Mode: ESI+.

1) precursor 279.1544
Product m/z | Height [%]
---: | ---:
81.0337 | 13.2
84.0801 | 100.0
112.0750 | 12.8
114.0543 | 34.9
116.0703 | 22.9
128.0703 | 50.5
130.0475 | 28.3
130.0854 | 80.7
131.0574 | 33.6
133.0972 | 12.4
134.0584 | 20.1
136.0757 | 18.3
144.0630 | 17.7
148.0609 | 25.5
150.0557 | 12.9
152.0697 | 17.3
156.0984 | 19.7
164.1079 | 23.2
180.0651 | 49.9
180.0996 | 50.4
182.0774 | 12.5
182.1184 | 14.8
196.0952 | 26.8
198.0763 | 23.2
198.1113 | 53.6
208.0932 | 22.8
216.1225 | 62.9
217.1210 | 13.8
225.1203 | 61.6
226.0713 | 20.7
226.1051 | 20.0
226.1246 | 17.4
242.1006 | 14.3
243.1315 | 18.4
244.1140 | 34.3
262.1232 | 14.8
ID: C11H23N2O6+; most likely C11H22N2O6 as [M+H]+. No structure assigned. Class: Carboxylic acids and derivatives. Confidence 0.89. Eluted at 0.3 min.
Ranked candidates for C11H22N2O6 [M+H]+: NC(CCCCNCC(=O)C(O)C(O)CO)C(=O)O, p=0.35; NC(CCCCNCC1(O)OCC(O)C1O)C(=O)O, p=0.11; something else, p=0.54
Peak assignments: 81.0337 C5H5O+; 84.0801 C5H10N+; 112.0750 C6H10NO+; 114.0543 C5H8NO2+; 116.0703 C5H10NO2+; 128.0703 C6H10NO2+; 130.0854 C6H12NO2+; 133.0972 C5H13N2O2+; 136.0757 C8H10NO+; 148.0609 C5H10NO4+; 152.0697 C8H10NO2+; 180.0651 C9H10NO3+ loss of C2H13NO3; 196.0952 C10H14NO3+ loss of CH9NO3; 198.0763 C9H12NO4+ loss of C2H11NO2; 198.1113 C10H16NO3+ loss of CH7NO3; 216.1225 C10H18NO4+ loss of CH5NO2

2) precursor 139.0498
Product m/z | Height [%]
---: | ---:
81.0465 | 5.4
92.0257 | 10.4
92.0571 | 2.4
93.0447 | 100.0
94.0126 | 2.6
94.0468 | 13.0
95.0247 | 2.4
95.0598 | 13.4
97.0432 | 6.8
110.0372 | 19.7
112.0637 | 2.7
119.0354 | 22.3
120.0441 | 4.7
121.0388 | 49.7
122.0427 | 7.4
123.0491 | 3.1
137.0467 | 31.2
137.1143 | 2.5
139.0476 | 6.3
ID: Likely Urocanic acid, O=C(O)C=Cc1cnc[nH]1 (C6H6N2O2, [M+H]+). Class: Azoles. Confidence 0.83. Eluted at 0.3 min.
Ranked candidates for C6H6N2O2 [M+H]+: Urocanic acid, O=C(O)C=Cc1cnc[nH]1, p=0.83; 2-(1H-pyrimidin-6-ylidene)acetic acid, O=C(O)C=C1C=CN=CN1, p=0.06; something else, p=0.11
Peak assignments: 93.0447 C5H5N2+ loss of CH2O2; 95.0598 C5H7N2+ loss of CO2; 121.0388 C6H5N2O+ loss of H2O

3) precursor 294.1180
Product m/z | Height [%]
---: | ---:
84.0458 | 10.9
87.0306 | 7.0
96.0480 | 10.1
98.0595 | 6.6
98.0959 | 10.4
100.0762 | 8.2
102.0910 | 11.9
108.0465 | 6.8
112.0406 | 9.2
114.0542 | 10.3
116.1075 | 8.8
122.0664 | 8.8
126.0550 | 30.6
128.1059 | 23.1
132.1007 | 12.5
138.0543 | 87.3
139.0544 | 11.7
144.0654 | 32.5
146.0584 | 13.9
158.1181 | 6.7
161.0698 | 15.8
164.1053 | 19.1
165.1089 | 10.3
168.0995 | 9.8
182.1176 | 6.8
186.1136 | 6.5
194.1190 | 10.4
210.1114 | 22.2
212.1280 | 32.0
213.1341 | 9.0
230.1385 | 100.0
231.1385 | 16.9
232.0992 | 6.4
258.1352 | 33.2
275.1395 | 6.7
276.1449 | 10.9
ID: The ion is C11H20NO8+. Eluted at 0.4 min.

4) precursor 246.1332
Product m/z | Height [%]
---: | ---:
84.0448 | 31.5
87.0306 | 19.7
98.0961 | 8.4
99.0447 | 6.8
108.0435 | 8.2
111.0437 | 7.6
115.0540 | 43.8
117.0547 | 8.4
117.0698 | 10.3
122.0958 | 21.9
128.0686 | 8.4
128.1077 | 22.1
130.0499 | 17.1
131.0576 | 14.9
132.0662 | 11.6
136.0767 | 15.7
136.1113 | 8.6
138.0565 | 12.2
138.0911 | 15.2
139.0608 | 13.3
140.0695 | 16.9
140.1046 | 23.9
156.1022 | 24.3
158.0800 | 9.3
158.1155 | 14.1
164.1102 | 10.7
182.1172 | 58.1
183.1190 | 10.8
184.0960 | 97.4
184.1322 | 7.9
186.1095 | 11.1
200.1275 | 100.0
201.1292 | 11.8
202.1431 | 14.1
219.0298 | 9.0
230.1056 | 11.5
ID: C11H20NO5+; most likely C11H19NO5 as [M+H]+. No structure assigned. Class: Carboxylic acids and derivatives. Confidence 0.73. Eluted at 0.4 min.
Ranked candidates for C11H19NO5 [M+H]+: CC(C)CC(C(=O)O)N1CC(O)CC1C(=O)O, p=0.31; CCC(C)C(C(=O)O)N1CC(O)CC1C(=O)O (in silico), p=0.03; something else, p=0.66
Peak assignments: 84.0448 C4H6NO+; 98.0961 C6H12N+; 99.0447 C5H7O2+; 108.0435 C6H6NO+; 111.0437 C6H7O2+; 115.0540 C9H7+; 117.0547 C5H9O3+; 117.0698 C9H9+; 122.0958 C8H12N+; 130.0499 C5H8NO3+; 136.1113 C9H14N+; 138.0911 C8H12NO+; 140.0695 C7H10NO2+; 156.1022 C8H14NO2+ loss of C3H6O3; 158.0800 C7H12NO3+ loss of C4H8O2; 182.1172 C10H16NO2+ loss of CH2O2 + H2O; 184.0960 C9H14NO3+ loss of C2H6O2; 184.1322 C10H18NO2+ loss of CH2O3; 200.1275 C10H18NO3+ loss of CH2O2; 202.1431 C10H20NO3+ loss of CO2

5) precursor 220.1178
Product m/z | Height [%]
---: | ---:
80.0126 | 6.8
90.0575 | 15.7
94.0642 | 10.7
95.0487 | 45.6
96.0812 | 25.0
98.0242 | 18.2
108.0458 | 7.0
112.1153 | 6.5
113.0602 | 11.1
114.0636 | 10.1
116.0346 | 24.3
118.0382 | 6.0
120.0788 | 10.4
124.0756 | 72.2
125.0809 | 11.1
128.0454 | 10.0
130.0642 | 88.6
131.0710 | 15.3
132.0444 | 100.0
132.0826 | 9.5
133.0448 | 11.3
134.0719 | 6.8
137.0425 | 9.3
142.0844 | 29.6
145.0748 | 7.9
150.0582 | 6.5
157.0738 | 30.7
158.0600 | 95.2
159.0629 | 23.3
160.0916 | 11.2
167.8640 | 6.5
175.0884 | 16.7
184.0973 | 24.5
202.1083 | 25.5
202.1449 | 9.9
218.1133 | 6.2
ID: Likely pantothenic acid, CC(C)(CO)C(O)C(=O)NCCC(=O)O (C9H17NO5, [M+H]+). Confidence 0.79. Eluted at 0.5 min.
Ranked candidates for C9H17NO5 [M+H]+: pantothenic acid, CC(C)(CO)C(O)C(=O)NCCC(=O)O, p=0.79; 3-[(3,5-dihydroxy-3-methylpentanoyl)amino]propanoic acid, CC(O)(CCO)CC(=O)NCCC(=O)O, p=0.03; something else, p=0.18
Peak assignments: 80.0126 C4H2NO+; 94.0642 C6H8N+; 95.0487 C6H7O+; 96.0812 C6H10N+; 98.0242 C4H4NO2+; 113.0602 C6H9O2+; 116.0346 C4H6NO3+ (piece *C(=O)NCCC(=O)O); 124.0756 C7H10NO+ loss of C2H8O4; 130.0642 C9H8N+ loss of H10O5; 132.0444 C8H6NO+ loss of CH12O4; 184.0973 C9H14NO3+ loss of 2 H2O

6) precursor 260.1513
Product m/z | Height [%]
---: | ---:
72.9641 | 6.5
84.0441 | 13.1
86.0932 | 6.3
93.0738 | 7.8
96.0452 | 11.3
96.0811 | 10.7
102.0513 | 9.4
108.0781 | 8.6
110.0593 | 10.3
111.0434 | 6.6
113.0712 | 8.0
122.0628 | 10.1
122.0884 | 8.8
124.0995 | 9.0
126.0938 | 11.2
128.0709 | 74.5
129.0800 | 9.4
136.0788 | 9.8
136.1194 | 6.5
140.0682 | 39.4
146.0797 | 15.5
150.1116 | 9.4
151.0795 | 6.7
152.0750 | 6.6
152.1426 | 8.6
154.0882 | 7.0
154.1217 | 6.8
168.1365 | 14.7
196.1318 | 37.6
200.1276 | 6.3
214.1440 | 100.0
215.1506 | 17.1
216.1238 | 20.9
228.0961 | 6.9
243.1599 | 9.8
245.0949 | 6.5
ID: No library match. No confident formula. Small ions: 152.1426 C10H18N+, 128.0709 C6H10NO2+, 113.0712 C5H9N2O+, 96.0811 C6H10N+, 84.0441 C4H6NO+. Eluted at 0.5 min.

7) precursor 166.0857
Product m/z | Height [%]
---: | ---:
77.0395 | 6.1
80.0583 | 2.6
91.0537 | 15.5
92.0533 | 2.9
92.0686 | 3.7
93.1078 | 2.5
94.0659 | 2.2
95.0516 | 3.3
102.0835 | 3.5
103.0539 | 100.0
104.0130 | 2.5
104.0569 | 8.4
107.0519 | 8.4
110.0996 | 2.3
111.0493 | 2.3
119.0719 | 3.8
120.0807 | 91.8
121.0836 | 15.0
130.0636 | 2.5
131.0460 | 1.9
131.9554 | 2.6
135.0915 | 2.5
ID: Likely Phenylalanine, NC(Cc1ccccc1)C(=O)O (C9H11NO2, [M+H]+). Class: Carboxylic acids and derivatives. This scan alone may not settle the call. Confidence 0.89. Eluted at 0.6 min.
Ranked candidates for C9H11NO2 [M+H]+: Phenylalanine, NC(Cc1ccccc1)C(=O)O, p=0.89; something else, p=0.11
Peak assignments: 91.0537 C7H7+ benzyl/tropylium; 103.0539 C8H7+ loss of CH5NO2; 120.0807 C8H10N+ phenylalanine immonium

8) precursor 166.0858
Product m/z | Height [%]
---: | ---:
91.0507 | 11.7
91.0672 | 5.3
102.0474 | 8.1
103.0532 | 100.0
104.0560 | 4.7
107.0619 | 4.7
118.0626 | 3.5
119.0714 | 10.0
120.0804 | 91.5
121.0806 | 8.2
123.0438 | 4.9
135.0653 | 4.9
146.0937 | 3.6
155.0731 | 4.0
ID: Likely Phenylalanine, NC(Cc1ccccc1)C(=O)O (C9H11NO2, [M+H]+). Class: Carboxylic acids and derivatives. This scan alone may not settle the call. Confidence 0.86. Eluted at 0.7 min.
Ranked candidates for C9H11NO2 [M+H]+: Phenylalanine, NC(Cc1ccccc1)C(=O)O, p=0.86; something else, p=0.14
Peak assignments: 103.0532 C8H7+ loss of CH5NO2; 120.0804 C8H10N+ phenylalanine immonium; 123.0438 C7H7O2+ loss of C2H5N

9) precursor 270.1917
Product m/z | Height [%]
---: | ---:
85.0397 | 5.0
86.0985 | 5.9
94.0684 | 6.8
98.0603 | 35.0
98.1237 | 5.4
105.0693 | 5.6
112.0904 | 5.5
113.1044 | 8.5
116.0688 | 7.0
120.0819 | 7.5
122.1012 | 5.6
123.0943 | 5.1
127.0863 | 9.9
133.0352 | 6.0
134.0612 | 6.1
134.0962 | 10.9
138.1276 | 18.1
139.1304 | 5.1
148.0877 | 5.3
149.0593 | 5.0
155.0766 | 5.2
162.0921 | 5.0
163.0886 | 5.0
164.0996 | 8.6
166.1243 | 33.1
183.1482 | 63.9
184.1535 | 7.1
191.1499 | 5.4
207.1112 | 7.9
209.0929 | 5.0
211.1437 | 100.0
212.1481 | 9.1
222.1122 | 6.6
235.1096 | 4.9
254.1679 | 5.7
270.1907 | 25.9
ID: [M+H]+ of C12H23N5O2; a weak lead is cyclo(L-Leu-Arg), CC(C)CC1NC(=O)C(CCCNC(=N)N)NC1=O or something close to it. Class: Carboxylic acids and derivatives. Confidence 0.50. Eluted at 0.7 min.
Ranked candidates for C12H23N5O2 [M+H]+: cyclo(L-Leu-Arg), CC(C)CC1NC(=O)C(CCCNC(=N)N)NC1=O, p=0.40; CCC(C)C1NC(=O)C(CCCNC(=N)N)NC1=O (in silico), p=0.06; something else, p=0.54
Peak assignments: 85.0397 C3H5N2O+; 98.0603 C5H8NO+; 105.0693 C8H9+; 127.0863 C6H11N2O+; 134.0962 C9H12N+; 138.1276 C9H16N+; 183.1482 C10H19N2O+ loss of C2H5N3O; 191.1499 C7H19N4O2+ loss of C5H5N; 211.1437 C11H19N2O2+ loss of CH5N3; 270.1907 precursor

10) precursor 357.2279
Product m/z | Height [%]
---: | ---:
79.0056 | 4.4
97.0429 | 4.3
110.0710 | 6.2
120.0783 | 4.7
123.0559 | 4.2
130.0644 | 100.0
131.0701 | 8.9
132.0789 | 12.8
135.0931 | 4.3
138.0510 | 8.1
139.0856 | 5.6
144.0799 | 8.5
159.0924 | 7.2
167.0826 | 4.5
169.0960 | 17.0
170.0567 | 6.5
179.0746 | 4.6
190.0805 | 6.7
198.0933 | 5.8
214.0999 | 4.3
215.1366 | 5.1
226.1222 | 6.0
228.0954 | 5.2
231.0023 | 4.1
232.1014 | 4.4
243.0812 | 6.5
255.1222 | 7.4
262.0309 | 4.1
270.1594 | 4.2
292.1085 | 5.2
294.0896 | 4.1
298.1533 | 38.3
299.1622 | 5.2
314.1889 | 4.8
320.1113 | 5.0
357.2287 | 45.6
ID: Tentative composition C20H29N4O2+. Confidence 0.54. Eluted at 1.0 min.
Peak assignments: 110.0710 C5H8N3+; 123.0559 C6H7N2O+; 130.0644 C9H8N+; 139.0856 C7H11N2O+; 144.0799 C10H10N+; 169.0960 C8H13N2O2+; 226.1222 C15H16NO+; 255.1222 C14H15N4O+; 270.1594 C16H20N3O+ loss of C4H9NO; 298.1533 C17H20N3O2+ loss of C3H9N; 357.2287 precursor

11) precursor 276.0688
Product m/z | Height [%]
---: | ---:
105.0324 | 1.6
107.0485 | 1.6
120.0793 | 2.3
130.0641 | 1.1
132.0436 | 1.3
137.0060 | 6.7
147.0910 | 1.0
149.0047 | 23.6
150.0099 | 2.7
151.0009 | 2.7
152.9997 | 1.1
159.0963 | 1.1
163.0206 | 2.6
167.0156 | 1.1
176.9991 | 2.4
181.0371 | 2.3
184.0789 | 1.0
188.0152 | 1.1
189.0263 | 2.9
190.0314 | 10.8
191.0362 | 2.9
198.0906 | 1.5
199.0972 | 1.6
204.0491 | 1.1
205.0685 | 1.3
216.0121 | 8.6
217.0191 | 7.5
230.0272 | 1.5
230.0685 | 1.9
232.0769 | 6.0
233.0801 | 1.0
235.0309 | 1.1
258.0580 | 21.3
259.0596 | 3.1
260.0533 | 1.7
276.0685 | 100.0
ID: C14H14NO3S+; most likely C14H13NO3S as [M+H]+. No structure assigned. Confidence 0.79. Eluted at 1.0 min.
Peak assignments: 105.0324 C7H5O+; 107.0485 C7H7O+; 130.0641 C9H8N+; 132.0436 C8H6NO+; 137.0060 C7H5OS+; 149.0047 C8H5OS+; 152.9997 C7H5O2S+; 163.0206 C9H7OS+; 167.0156 C8H7O2S+; 176.9991 C9H5O2S+ loss of C5H9NO; 188.0152 C10H6NOS+ loss of C4H8O2; 190.0314 C10H8NOS+ loss of C4H6O2; 198.0906 C13H12NO+ loss of CH2O2S; 205.0685 C12H13OS+ loss of C2HNO2; 217.0191 C11H7NO2S+•; 230.0272 C12H8NO2S+ loss of C2H6O; 258.0580 C14H12NO2S+ loss of H2O; 276.0685 precursor

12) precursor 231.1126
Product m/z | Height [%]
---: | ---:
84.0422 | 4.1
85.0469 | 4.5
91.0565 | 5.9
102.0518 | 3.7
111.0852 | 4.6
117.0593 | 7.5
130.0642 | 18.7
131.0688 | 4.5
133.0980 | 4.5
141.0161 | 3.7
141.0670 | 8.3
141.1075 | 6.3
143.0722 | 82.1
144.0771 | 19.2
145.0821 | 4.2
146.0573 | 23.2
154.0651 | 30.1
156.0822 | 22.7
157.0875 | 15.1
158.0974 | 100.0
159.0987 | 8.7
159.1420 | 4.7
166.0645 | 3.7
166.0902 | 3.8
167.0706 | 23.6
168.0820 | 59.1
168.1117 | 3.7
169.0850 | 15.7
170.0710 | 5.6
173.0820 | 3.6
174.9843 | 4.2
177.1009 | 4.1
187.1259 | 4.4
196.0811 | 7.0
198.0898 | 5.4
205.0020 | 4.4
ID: The ion is C13H15N2O2+. This scan alone may not settle the call. Eluted at 1.6 min.

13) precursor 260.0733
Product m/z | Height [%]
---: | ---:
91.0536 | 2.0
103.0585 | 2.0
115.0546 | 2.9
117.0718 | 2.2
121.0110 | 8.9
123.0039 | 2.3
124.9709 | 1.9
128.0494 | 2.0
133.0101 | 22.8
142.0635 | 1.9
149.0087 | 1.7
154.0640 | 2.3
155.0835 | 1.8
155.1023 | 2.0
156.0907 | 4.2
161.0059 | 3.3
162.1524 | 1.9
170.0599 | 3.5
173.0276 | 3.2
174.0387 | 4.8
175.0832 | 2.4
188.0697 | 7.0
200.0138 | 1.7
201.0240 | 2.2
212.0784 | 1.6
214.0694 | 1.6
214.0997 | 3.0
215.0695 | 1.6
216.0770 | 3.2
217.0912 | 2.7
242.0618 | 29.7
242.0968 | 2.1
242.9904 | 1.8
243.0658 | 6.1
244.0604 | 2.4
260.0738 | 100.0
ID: C14H14NO2S+; most likely C14H13NO2S as [M+H]+. No structure assigned. Confidence 0.82. Eluted at 1.7 min.
Ranked candidates for C14H13NO2S [M+H]+: CC1CC1c1nc(-c2ccccc2)c(C(=O)O)s1, p=0.04; CC1(c2nc(-c3ccccc3)c(C(=O)O)s2)CC1, p=0.03; O=C(O)c1nc(CC2CC2)sc1-c1ccccc1, p=0.03; something else, p=0.90
Peak assignments: 91.0536 C7H7+; 115.0546 C9H7+; 121.0110 C7H5S+; 128.0494 C9H6N+; 133.0101 C8H5S+; 154.0640 C11H8N+; 161.0059 C9H5OS+ loss of C5H9NO; 170.0599 C11H8NO+ loss of C3H6OS; 188.0697 C11H10NO2+ loss of C3H4S; 242.0618 C14H12NOS+ loss of H2O; 260.0738 precursor

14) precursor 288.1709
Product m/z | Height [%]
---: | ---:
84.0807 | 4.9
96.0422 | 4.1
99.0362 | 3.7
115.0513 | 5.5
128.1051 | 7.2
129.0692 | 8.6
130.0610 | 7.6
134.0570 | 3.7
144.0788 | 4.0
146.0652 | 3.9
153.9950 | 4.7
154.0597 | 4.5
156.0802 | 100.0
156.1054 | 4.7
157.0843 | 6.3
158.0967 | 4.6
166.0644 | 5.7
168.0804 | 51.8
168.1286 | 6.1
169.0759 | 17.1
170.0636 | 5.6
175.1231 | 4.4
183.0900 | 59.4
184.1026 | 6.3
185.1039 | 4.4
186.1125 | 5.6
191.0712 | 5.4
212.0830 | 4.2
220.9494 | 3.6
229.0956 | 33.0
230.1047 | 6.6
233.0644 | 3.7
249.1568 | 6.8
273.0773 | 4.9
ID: Tentative composition C16H22N3O2+. Confidence 0.62. Eluted at 2.0 min.
Peak assignments: 84.0807 C5H10N+; 129.0692 C10H9+; 130.0610 C4H8N3O2+; 154.0597 C6H8N3O2+; 156.0802 C11H10N+; 158.0967 C11H12N+; 168.0804 C12H10N+; 169.0759 C11H9N2+; 175.1231 C11H15N2+; 183.0900 C12H11N2+; 229.0956 C13H13N2O2+ loss of C3H9N

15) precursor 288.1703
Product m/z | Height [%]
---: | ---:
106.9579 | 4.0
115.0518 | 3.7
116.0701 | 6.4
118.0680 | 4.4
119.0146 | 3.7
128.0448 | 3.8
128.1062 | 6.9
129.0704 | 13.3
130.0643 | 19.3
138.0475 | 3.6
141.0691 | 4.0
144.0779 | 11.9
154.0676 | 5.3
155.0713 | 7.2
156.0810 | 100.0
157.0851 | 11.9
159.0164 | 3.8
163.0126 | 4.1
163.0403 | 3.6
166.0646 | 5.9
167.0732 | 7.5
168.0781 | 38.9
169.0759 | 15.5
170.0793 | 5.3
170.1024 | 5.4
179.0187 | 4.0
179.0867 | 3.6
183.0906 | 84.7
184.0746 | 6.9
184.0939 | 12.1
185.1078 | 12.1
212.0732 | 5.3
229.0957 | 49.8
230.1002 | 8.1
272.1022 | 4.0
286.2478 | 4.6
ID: Tentative composition C16H22N3O2+. Confidence 0.62. Eluted at 2.0 min.
Peak assignments: 116.0701 C5H10NO2+; 128.1062 C7H14NO+; 129.0704 C10H9+; 130.0643 C9H8N+; 156.0810 C11H10N+; 169.0759 C11H9N2+; 183.0906 C12H11N2+; 184.0746 C12H10NO+; 185.1078 C12H13N2+; 229.0957 C13H13N2O2+ loss of C3H9N

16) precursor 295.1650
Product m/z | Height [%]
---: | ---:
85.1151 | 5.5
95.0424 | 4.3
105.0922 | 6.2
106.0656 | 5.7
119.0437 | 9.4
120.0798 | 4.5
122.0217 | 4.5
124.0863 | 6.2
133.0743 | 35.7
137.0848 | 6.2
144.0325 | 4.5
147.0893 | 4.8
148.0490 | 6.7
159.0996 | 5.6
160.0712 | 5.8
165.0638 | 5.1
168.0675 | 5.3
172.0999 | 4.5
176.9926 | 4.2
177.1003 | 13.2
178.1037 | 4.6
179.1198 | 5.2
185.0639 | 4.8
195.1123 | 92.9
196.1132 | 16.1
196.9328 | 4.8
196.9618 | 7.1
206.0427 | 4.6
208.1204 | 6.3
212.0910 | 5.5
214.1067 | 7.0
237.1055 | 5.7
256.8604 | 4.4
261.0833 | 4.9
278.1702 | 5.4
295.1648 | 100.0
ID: Tentative composition C15H23N2O4+. Confidence 0.62. Eluted at 2.1 min.
Peak assignments: 106.0656 C7H8N+; 120.0798 C8H10N+; 195.1123 C10H15N2O2+; 212.0910 C10H14NO4+ loss of C5H9N; 214.1067 C10H16NO4+ loss of C5H7N; 295.1648 precursor

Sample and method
Sample origin: Mus musculus
Acquired on: impact
Material: caecum tissue
Health: healthy
Extract: methanol-water (1:1)
Method: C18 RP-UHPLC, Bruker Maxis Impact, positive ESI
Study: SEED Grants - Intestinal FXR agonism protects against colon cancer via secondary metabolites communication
Tags: SEED Grants, Mouse, GNPS, Metabolomics
MassIVE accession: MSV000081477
